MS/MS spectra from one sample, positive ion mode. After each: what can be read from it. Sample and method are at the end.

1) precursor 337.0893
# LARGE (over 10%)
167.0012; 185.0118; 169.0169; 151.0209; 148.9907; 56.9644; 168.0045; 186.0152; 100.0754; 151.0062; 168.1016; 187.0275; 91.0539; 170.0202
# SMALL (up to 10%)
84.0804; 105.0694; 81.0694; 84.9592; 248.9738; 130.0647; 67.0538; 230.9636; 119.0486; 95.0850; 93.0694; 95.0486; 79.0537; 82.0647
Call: Tentative composition C14H18NaO8+. This spectrum alone may not be enough to confirm it. Much of the strong signal is not assigned to this ion. CE 50.

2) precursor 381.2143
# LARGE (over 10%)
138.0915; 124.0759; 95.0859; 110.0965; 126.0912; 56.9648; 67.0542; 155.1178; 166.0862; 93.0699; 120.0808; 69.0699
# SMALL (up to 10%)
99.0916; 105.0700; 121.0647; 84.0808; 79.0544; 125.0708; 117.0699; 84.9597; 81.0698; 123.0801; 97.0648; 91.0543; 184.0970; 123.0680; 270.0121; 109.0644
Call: By mass alone: 155.1178 C8H15N2O+, 138.0915 C8H12NO+, 126.0912 C7H12NO+, 125.0708 C6H9N2O+, 124.0759 C7H10NO+, 121.0647 C8H9O+, 120.0808 C8H10N+, 117.0699 C9H9+, 110.0965 C7H12N+, 105.0700 C8H9+, 99.0916 C5H11N2+, 97.0648 C6H9O+, 95.0859 C7H11+, 93.0699 C7H9+, 91.0543 C7H7+, 84.0808 C5H10N+, 81.0698 C6H9+, 79.0544 C6H7+, 69.0699 C5H9+, 67.0542 C5H7+. CE 60.

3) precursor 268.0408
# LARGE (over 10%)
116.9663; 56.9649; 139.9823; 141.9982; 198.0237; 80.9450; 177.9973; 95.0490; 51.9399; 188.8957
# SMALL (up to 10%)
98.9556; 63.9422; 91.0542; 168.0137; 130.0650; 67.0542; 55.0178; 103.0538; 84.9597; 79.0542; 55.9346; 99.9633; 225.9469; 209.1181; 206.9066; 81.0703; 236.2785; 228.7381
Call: By mass alone: 130.0650 C9H8N+, 67.0542 C5H7+, 55.0178 C3H3O+. CE 80.

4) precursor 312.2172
# LARGE (over 10%)
85.0286 [C4H5O2+]; 84.9598
# SMALL (up to 10%)
60.0807 [C3H10N+]; 67.0542 [C5H7+]; 81.0698 [C6H9+]; 91.0540 [C7H7+]; 56.9648; 211.0988; 192.9109; 260.9327; 109.1012 [C8H13+]; 120.0804; 174.9005; 190.9348; 162.9997; 238.8755; 175.0577; 302.0626; 120.9674; 145.8330; 133.1010; 79.8891
Call: Ion formula C17H30NO4+; adduct and structure open. This scan alone may not settle the call. Estimated probability 0.92. CE 50.

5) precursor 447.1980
# LARGE (over 10%)
84.0445 [C4H6NO+]; 130.0501 [C5H8NO3+]; 83.0604 [C4H7N2+]; 178.2268; 129.0656 [C5H9N2O2+]; 84.9596; 55.0542 [C4H7+]; 125.0958 [C8H13O+]; 243.0901 [C14H13NO3+•]; 116.0019
# SMALL (up to 10%)
85.0283 [C4H5O2+]; 144.9806; 81.0698 [C6H9+]; 97.1012 [C7H13+]; 83.0854 [C6H11+]; 149.0231 [C8H5O3+]; 91.0540 [C7H7+]; 97.0283 [C5H5O2+]; 295.9420; 288.0701; 141.0182 [C6H5O4+]; 93.0581; 190.1738; 343.1124; 162.1280 [C11H16N+]; 229.9991; 243.0433; 56.0496 [C3H6N+]
Call: Tentative composition C19H31N2O10+. Class: Carboxylic acids and derivatives. Estimated probability 0.82. CE 50.

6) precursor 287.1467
# LARGE (over 10%)
215.1255 [C9H20NaO4+ loss of C3H4O2]; 287.1467 [C12H24NaO6+ (precursor)]; 155.0378; 159.0805 [C11H11O+ loss of CH13NaO5]
# SMALL (up to 10%)
84.9596; 56.9648; 95.0854 [C7H11+ loss of C5H13NaO6]; 85.0286 [C4H5O2+]; 173.0485; 216.8917; 143.0857 [C11H11+ loss of CH13NaO6]; 157.1008 [C12H13+ loss of H11NaO6]; 105.0697 [C8H9+ loss of C4H15NaO6]; 169.1008; 171.0806; 119.0854 [C9H11+ loss of C3H13NaO6]; 155.0856 [C12H11+ loss of H13NaO6]; 163.0274; 107.0851 [C8H11+ loss of C4H13NaO6]; 145.1014 [C11H13+ loss of CH11NaO6]; 222.8979; 169.0535; 86.0320; 195.0805; 81.0700 [C6H9+]; 117.0700; 69.0700; 129.0701
Call: Likely formula C12H24O6 ([M+Na]+, ion C12H24NaO6+). This scan alone may not settle the call. Estimated probability 0.72. CE 40.

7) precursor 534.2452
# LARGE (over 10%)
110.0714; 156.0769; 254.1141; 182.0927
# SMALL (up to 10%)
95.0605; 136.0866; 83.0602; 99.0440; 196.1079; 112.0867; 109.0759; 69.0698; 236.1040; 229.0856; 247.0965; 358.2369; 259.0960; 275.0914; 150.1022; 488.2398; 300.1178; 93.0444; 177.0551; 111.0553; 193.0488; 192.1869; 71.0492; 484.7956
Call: Candidate ion formulas, none certain: C26H36N3O9+ (89% of fragment height). If right, neutral C26H35N3O9, [M+H]+. Under C26H36N3O9+: assigned ions: 254.1141 C11H16N3O4+, 247.0965 C14H15O4+, 236.1040 C11H14N3O3+, 229.0856 C14H13O3+, 196.1079 C9H14N3O2+, 182.0927 C8H12N3O2+, 156.0769 C6H10N3O2+, 136.0866 C7H10N3+, 112.0867 C5H10N3+, 110.0714 C5H8N3+, 109.0759 C6H9N2+, 99.0440 C5H7O2+, 95.0605 C5H7N2+, 83.0602 C4H7N2+, 69.0698 C5H9+. CE 50.

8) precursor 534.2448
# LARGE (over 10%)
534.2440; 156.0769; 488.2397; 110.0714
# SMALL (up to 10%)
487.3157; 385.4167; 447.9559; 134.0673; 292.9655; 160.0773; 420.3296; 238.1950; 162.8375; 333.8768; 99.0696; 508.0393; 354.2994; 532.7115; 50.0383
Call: Precursor loses CH2O2 to 488.2397. By mass alone: 156.0769 C6H10N3O2+, 110.0714 C5H8N3+. CE 30.

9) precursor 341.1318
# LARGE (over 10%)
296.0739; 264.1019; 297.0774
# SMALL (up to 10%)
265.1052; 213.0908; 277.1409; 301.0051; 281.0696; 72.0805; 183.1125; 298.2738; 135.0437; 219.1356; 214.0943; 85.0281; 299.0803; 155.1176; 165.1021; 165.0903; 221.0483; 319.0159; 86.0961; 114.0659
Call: Candidate ion formulas, none certain: C19H21N2O2S+ (59% of fragment height). If right, neutral C19H20N2O2S, [M+H]+. Under C19H21N2O2S+: peaks explained: 296.0739 C17H14NO2S+, 264.1019 C17H14NO2+, 213.0908 C14H13O2+. Precursor loses C2H7N to 296.0739. CE 30.

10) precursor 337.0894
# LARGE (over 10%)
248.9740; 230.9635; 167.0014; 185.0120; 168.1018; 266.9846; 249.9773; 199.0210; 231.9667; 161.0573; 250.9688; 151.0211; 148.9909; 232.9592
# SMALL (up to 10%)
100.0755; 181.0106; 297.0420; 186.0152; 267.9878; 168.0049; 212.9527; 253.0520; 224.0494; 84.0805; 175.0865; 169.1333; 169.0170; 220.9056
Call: Precursor loses C6H8O6 to 161.0573. By mass alone: 100.0755 C5H10NO+, 84.0805 C5H10N+. CE 30.

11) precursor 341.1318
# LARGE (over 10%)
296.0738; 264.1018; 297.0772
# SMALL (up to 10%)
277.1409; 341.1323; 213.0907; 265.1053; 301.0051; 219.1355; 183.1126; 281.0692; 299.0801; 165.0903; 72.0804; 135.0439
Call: Candidate ion formulas, none certain: C19H21N2O2S+ (57% of fragment height). If right, neutral C19H20N2O2S, [M+H]+. Under C19H21N2O2S+: peaks explained: 296.0738 C17H14NO2S+, 264.1018 C17H14NO2+. Precursor loses C2H7N to 296.0738. CE 25.

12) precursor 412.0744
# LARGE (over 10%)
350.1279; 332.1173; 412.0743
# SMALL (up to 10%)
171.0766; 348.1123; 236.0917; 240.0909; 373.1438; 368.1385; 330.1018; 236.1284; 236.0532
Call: Precursor loses SO3 to 332.1173. By mass alone: 171.0766 C7H11N2O3+. CE 30.

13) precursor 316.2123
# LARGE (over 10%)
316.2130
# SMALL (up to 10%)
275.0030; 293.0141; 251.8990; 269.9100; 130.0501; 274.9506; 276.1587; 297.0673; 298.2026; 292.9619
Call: Ion formula C16H30NO5+; adduct and structure open. This scan alone may not settle the call. CE 10.

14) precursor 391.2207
# LARGE (over 10%)
391.2208 [C19H32N2NaO5+ (precursor)]; 191.1157 [C9H16N2NaO+]; 312.1210
# SMALL (up to 10%)
169.1337 [C9H17N2O+]; 291.1319 [C13H20N2NaO4+ loss of C6H12O]; 350.0901; 215.0683 [C11H12NaO3+ loss of C8H20N2O2]; 149.0236 [C8H5O3+]; 332.1839 [C17H27NNaO4+ loss of C2H5NO]; 223.0943 [C10H16NaO4+ loss of C9H16N2O]; 215.1074 [C14H15O2+ loss of C5H17N2NaO3]; 373.2097 [C19H30N2NaO4+ loss of H2O]
Call: Likely formula C19H32N2O5 ([M+Na]+, ion C19H32N2NaO5+). Estimated probability 0.85. CE 20.

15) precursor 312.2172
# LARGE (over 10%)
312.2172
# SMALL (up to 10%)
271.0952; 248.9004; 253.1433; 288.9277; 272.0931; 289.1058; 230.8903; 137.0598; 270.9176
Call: Ion formula C17H30NO4+; adduct and structure open. This scan alone may not settle the call. CE 10.

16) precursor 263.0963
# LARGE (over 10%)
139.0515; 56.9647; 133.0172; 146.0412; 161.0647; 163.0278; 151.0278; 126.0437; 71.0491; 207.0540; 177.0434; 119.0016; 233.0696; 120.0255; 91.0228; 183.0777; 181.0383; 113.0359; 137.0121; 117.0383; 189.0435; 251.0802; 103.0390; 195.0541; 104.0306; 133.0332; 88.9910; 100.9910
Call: Precursor loses C6H10O4 to 117.0383. By mass alone: 103.0390 C4H7O3+, 71.0491 C4H7O+. CE 50.

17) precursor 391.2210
# LARGE (over 10%)
391.2208 [C19H32N2NaO5+ (precursor)]; 291.1319 [C13H20N2NaO4+ loss of C6H12O]; 191.1158 [C9H16N2NaO+]; 169.1337 [C9H17N2O+]; 312.1210
# SMALL (up to 10%)
332.1832 [C17H27NNaO4+ loss of C2H5NO]; 149.0236 [C8H5O3+]; 373.2102 [C19H30N2NaO4+ loss of H2O]; 100.0758 [C5H10NO+]; 350.0901; 215.0684 [C11H12NaO3+ loss of C8H20N2O2]; 223.0942 [C10H16NaO4+ loss of C9H16N2O]; 227.0456; 245.0556; 345.2149 [C18H30N2NaO3+ loss of CH2O2]; 320.1838; 348.9724; 211.0365; 269.0333; 57.0699
Call: Likely formula C19H32N2O5 ([M+Na]+, ion C19H32N2NaO5+). Estimated probability 0.85. CE 30.

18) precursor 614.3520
# LARGE (over 10%)
614.3513 [C27H48N7O9+ (precursor)]
# SMALL (up to 10%)
387.2243 [C17H31N4O6+]; 330.2029 [C15H28N3O5+]; 495.2931 [C23H39N6O6+ loss of C4H9NO3]
Call: Likely formula C27H47N7O9 ([M+H]+, ion C27H48N7O9+). This scan alone may not settle the call. Estimated probability 0.93. CE 10.

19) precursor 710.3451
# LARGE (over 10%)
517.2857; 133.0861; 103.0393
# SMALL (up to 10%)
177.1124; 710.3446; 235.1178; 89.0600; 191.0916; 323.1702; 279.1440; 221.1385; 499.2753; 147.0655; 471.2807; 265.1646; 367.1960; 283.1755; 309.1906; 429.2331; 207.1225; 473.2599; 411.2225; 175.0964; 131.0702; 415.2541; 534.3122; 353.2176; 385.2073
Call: Candidate ion formulas, none certain: C28H56NO19+ (100% of fragment height). Under C28H56NO19+: main product ions: 517.2857 C22H45O13+, 323.1702 C14H27O8+, 279.1440 C12H23O7+, 235.1178 C10H19O6+, 191.0916 C8H15O5+, 177.1124 C8H17O4+, 133.0861 C6H13O3+, 103.0393 C4H7O3+, 89.0600 C4H9O2+. CE 15.

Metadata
Species named by the depositors: Homo sapiens
Title: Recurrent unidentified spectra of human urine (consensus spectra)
